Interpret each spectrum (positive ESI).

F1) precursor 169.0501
88.9528 70
109.0294 124
111.0213 78
113.9644 58
123.0797 58
126.0209 41
141.0545 571 C7H9O3+ (CO lost)
142.0511 53
150.0541 56
153.0731 39
154.0251 63 C7H6O4+•
155.0007 46
157.0505 61
165.0515 70
169.0493 999 C8H9O4+ precursor
Annotation: Tentatively 2,6-Dimethoxyquinone, COC1=CC(=O)C=C(OC)C1=O or a related isomer (C8H8O4, [M+H]+). Observed at 1.6 min.
Chance of each structure for C8H8O4 [M+H]+: 2,6-Dimethoxyquinone, COC1=CC(=O)C=C(OC)C1=O 0.47; none of these 0.53

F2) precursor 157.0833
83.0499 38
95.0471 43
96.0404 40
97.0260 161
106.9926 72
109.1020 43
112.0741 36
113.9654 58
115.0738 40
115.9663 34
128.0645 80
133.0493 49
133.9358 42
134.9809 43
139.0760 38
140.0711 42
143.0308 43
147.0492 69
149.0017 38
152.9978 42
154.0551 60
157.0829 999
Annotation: Mass differences fit C2H2O to 115.0738. No formula scored well. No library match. Observed at 0.6 min.

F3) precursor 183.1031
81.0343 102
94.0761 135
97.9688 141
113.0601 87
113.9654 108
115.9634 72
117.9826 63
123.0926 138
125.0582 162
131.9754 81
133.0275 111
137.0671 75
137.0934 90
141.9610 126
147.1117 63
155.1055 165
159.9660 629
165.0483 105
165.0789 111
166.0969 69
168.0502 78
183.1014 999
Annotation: Likely inorganic or metal-containing ion. This scan alone may not settle the call. Observed at 1.4 min.

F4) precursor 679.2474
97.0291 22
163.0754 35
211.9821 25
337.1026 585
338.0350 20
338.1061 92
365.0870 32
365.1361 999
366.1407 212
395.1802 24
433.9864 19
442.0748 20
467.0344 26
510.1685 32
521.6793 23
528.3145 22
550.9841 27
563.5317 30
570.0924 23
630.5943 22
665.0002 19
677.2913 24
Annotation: Tentative composition C35H35N8O5S+. This scan alone may not settle the call. Observed at 1.3 min.
Chance of each structure for C35H34N8O5S [M+H]+: [C-]#[N+]C(=Cc1cc2c(s1)-c1ccc(N(C)CCOC(=O)NCc3ccc(COc4nc(N)nc5nc[nH]c45)cc3)cc1C2(C)C)C(=O)OC 0.20; COC(=O)C(C#N)=Cc1cc2c(s1)-c1ccc(N(C)CCOC(=O)NCc3ccc(COc4nc(N)nc5nc[nH]c45)cc3)cc1C2(C)C 0.09; none of these 0.71

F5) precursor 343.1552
86.1004 45
101.0481 27
104.8802 24
105.0324 505 C7H5O+
153.0916 28
159.0287 49 C6H7O5+ (C14H16 lost)
163.0758 999 C10H11O2+ (C10H12O3 lost)
164.0800 142
165.0833 36
168.9885 30
199.9597 31
211.1344 37
223.0324 23
224.0642 23
246.9862 23
249.0704 29
252.0958 25
295.0911 29
299.1612 34
324.0959 24
325.1490 43
341.1782 54
Annotation: [M+H]+ of C20H22O5; best candidate, uncertain: Di(propylene glycol) dibenzoate, CC(COCC(C)OC(=O)c1ccccc1)OC(=O)c1ccccc1. This scan alone may not settle the call. Observed at 1.4 min.
Chance of each structure for C20H22O5 [M+H]+: Di(propylene glycol) dibenzoate, CC(COCC(C)OC(=O)c1ccccc1)OC(=O)c1ccccc1 0.69; 2-(2-benzoyloxypropoxy)propyl benzoate, CC(COC(=O)c1ccccc1)OCC(C)OC(=O)c1ccccc1 0.05; none of these 0.26

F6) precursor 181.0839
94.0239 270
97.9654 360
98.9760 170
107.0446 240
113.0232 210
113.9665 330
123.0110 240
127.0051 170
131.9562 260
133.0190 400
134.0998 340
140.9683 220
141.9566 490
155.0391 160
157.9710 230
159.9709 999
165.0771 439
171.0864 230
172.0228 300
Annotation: Likely inorganic or metal-containing ion. This scan alone may not settle the call. Observed at 1.0 min.

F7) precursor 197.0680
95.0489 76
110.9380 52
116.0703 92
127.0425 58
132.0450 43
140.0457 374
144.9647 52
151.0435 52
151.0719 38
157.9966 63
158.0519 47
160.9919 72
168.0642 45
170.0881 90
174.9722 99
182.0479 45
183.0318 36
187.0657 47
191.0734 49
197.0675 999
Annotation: By mass alone: 116.0703 C5H10NO2+, 95.0489 C6H7O+. No formula scored well. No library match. Observed at 0.8 min.

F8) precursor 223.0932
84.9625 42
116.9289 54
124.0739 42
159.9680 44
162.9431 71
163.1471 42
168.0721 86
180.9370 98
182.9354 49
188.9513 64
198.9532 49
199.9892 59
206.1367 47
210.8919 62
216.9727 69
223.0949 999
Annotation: Tentative composition C10H16NaO4+. This scan alone may not settle the call. Observed at 1.4 min.

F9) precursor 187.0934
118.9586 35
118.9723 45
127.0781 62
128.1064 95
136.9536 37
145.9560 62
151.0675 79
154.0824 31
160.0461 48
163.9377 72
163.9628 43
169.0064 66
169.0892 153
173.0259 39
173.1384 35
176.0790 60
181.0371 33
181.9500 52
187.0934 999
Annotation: Tentative composition C7H16NaO4+. Another ion of the same compound would help confirm this. Observed at 0.7 min.

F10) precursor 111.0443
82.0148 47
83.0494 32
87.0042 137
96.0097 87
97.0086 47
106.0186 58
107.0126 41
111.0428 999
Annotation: Tentative composition C6H7O2+. This scan alone may not settle the call. Observed at 0.7 min.

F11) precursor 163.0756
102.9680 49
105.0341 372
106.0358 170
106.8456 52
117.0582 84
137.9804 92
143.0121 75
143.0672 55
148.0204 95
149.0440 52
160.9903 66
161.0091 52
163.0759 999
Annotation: Ion C10H11O2+, likely [M+H]+ of C10H10O2; structure open. Observed at 0.5 min.

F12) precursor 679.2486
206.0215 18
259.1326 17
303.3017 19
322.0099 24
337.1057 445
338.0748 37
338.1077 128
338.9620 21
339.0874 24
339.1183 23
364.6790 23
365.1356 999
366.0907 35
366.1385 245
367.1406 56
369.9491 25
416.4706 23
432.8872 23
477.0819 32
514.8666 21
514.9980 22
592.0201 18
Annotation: Candidate ion formulas, none certain: C27H43N4O14S+ (score 0.17, explains 83%). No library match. Observed at 1.2 min.

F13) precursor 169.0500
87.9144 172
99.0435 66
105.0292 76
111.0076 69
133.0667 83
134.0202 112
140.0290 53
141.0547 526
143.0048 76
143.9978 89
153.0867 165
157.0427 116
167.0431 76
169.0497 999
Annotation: Composition C8H9O4+; not identified further. This scan alone may not settle the call. Observed at 1.5 min.

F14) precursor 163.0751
97.0292 56 C5H5O2+ (C5H6 lost)
105.0334 463 C7H5O+ (C3H6O lost)
119.0482 61 C8H7O+ (C2H4O lost)
121.0866 59
128.0706 85
137.0560 52
147.0458 56
149.0427 63
163.0750 999 C10H11O2+ precursor
Annotation: Ion C10H11O2+, likely [M+H]+ of C10H10O2; structure open. Observed at 0.5 min.
Chance of each structure for C10H10O2 [M+H]+: 3-methyl-2,4-benzodioxepine, CC1OC=c2ccccc2=CO1 0.42; 1-methoxy-3-(2-methoxyethynyl)benzene, COC#Cc1cccc(OC)c1 0.11; 1-(7-methoxycyclohepta-1,3,4,6-tetraen-1-yl)ethanone, COC1=CC=C=CC=C1C(C)=O 0.06; none of these 0.41

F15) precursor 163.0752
77.0429 73
105.0325 820 C7H5O+ (C3H6O lost)
111.0413 44
118.0625 50
121.9454 39
139.9802 46
145.0857 57
150.0900 55
163.0746 999 C10H11O2+ precursor
Annotation: Ion C10H11O2+, likely [M+H]+ of C10H10O2; structure open. Observed at 0.6 min.
Chance of each structure for C10H10O2 [M+H]+: [6-(2-methoxyethenyl)cyclohexa-2,4-dien-1-ylidene]methanone, COC=CC1C=CC=CC1=C=O 0.27; Benzoylacetone, CC(=O)CC(=O)c1ccccc1 0.15; 1-(7-methoxycyclohepta-1,3,4,6-tetraen-1-yl)ethanone, COC1=CC=C=CC=C1C(C)=O 0.12; Allyl benzoate, C=CCOC(=O)c1ccccc1 0.07; none of these 0.39

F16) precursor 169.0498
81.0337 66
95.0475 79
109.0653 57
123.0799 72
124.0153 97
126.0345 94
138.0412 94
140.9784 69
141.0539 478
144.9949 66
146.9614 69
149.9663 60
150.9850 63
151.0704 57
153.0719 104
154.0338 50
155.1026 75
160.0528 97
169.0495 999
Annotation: Tentative composition C8H9O4+. Observed at 1.6 min.

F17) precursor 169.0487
81.0317 73
105.0342 86 C7H5O+ (CH2O2 + H2O lost)
107.0859 38
108.0885 34
109.0299 104
109.0655 24
126.0302 76 C6H6O3+•
127.0720 24
128.9910 53
141.0316 24
141.0551 370 C7H9O3+ (CO lost)
149.0229 34
151.0726 79
153.9935 24
154.0269 30
154.0403 35
154.0598 52
157.9909 31
166.0227 46
169.0501 999 C8H9O4+ precursor
Annotation: [M+H]+ of C8H8O4; best candidate, uncertain: 2,6-Dimethoxyquinone, COC1=CC(=O)C=C(OC)C1=O. Class: Organooxygen compounds. This scan alone may not settle the call. Observed at 1.6 min.
Chance of each structure for C8H8O4 [M+H]+: 2,6-Dimethoxyquinone, COC1=CC(=O)C=C(OC)C1=O 0.68; 2,5-Dimethoxy-1,4-benzoquinone, COC1=CC(=O)C(OC)=CC1=O 0.07; 3,5-dimethoxycyclohexa-3,5-diene-1,2-dione, COC1=CC(=O)C(=O)C(OC)=C1 0.03; 4,5-dimethoxycyclohexa-3,5-diene-1,2-dione, COC1=CC(=O)C(=O)C=C1OC 0.03; none of these 0.19

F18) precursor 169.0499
81.0347 28
84.9480 39
98.0354 28
105.0339 27 C7H5O+ (CH2O2 + H2O lost)
107.0517 34
109.0305 54
111.0070 26
118.0464 30
126.0309 150 C6H6O3+•
129.0536 42
140.0769 38
141.0553 673 C7H9O3+ (CO lost)
142.0590 74
147.0291 46
149.0368 46
151.0396 34 C8H7O3+ (H2O lost)
151.0783 30
155.0287 22
158.0509 42
160.0591 36
169.0488 999 C8H9O4+ precursor
Annotation: Ion C8H9O4+, likely [M+H]+ of C8H8O4; structure open. This scan alone may not settle the call. Observed at 1.6 min.
Chance of each structure for C8H8O4 [M+H]+: 2-hydroxy-5-methoxy-3-methylcyclohexa-2,5-diene-1,4-dione, COC1=CC(=O)C(O)=C(C)C1=O 0.12; 2,6-Dimethoxyquinone, COC1=CC(=O)C=C(OC)C1=O 0.08; CC1=C(C)C(=O)C(O)=C(O)C1=O 0.03; none of these 0.77

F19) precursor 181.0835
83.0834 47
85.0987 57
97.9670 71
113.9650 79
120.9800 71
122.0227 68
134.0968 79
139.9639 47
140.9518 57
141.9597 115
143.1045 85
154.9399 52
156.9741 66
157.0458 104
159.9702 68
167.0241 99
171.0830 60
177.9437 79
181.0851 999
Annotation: Likely inorganic or metal-containing ion. This scan alone may not settle the call. Observed at 1.0 min.

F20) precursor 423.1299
123.0430 438 C7H7O2+
139.0371 604
147.0488 85
149.0644 180
165.0543 173 C9H9O3+
169.0548 95
179.0713 98
207.0632 95
216.9183 98
237.0580 91
249.0762 91 C13H13O5+ (C7H10O5 lost)
291.0864 999 C15H15O6+ (C5H8O4 lost)
292.0896 101
293.0981 127
294.2606 95
303.0822 124
311.0541 114 C17H11O6+ (C3H12O4 lost)
313.1957 108
346.9797 88
354.0414 118
403.2745 88
421.1147 114
Annotation: Tentatively Oc1ccc(C2Oc3cc(OC4OCC(O)C(O)C4O)cc(O)c3CC2O)cc1O or a related isomer (C20H22O10, [M+H]+). Class: Flavonoids. Observed at 1.2 min.
Chance of each structure for C20H22O10 [M+H]+: Oc1ccc(C2Oc3cc(OC4OCC(O)C(O)C4O)cc(O)c3CC2O)cc1O 0.20; OCC1OC(Oc2cc(O)c3c(c2)OC(c2ccc(O)c(O)c2)C(O)C3)C(O)C1O 0.09; OCC1OC(OC2Cc3c(O)cc(O)cc3OC2c2ccc(O)c(O)c2)C(O)C1O 0.03; none of these 0.68

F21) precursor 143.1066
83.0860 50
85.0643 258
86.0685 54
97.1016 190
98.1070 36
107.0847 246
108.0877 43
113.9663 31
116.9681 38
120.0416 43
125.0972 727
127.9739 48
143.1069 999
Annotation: Composition C8H15O2+; not identified further. This scan alone may not settle the call. Observed at 0.9 min.

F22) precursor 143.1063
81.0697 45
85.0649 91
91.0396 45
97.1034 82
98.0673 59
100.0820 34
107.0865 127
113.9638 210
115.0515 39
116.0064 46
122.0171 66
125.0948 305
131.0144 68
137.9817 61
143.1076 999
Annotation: Ion C8H15O2+, likely [M+H]+ of C8H14O2; structure open. Observed at 0.9 min.

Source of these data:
Organism or sample type: Homo sapiens
Mass spectrometer: maXis
Material: feces
Project: Danone fermentation study
